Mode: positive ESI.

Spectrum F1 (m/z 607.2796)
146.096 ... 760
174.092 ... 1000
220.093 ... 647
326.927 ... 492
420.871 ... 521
[M+H]+ of C37H38N2O6: Cepharanthine, COc1ccc2cc1Oc1ccc(cc1)CC1c3c(cc4c(c3Oc3cc5c(cc3OC)CCN(C)C5C2)OCO4)CCN1C, or an isomer much like it. Class: Organooxygen compounds. A better scan would help confirm this.
Candidates for C37H38N2O6 [M+H]+, with the chance of each: 0.37 Cepharanthine, COc1ccc2cc1Oc1ccc(cc1)CC1c3c(cc4c(c3Oc3cc5c(cc3OC)CCN(C)C5C2)OCO4)CCN1C | 0.20 COc1ccc2cc1Oc1ccc(cc1)CC1c3cc(c(OC)cc3CCN1C)Oc1c3c(cc4c1C(C2)N(C)CC4)OCO3 | 0.05 COc1ccc2cc1Oc1cccc(c1)CC1c3c(cc4c(c3Oc3cc5c(cc3OC)CCN(C)C5C2)OCO4)CCN1C | 0.04 COc1cc2ccc1-c1cc(ccc1O)CC1c3cc4c(cc3CCN1C)OCOc1c(OC)cc3c(c1O4)C(C2)N(C)CC3 | 0.04 COc1cc2ccc1Oc1ccc(cc1)CC1c3c(cc4c(c3Oc3cc5c(cc3OC)CCN(C)C5C2)OCO4)CCN1C | 0.30 other
Peaks: 174.092 C11H12NO+ | 146.096 C10H12N+

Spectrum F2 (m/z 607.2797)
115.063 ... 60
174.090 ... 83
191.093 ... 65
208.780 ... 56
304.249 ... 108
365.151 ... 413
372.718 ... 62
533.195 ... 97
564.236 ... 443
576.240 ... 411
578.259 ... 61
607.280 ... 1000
[M+H]+ of C37H38N2O6: Cepharanthine, COc1ccc2cc1Oc1ccc(cc1)CC1c3c(cc4c(c3Oc3cc5c(cc3OC)CCN(C)C5C2)OCO4)CCN1C, or an isomer much like it.

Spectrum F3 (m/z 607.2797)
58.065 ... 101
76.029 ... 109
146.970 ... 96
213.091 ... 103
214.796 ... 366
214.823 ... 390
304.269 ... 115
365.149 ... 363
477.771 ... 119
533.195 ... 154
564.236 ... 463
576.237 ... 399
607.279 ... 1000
Ion formula C37H39N2O6+; adduct and structure open.
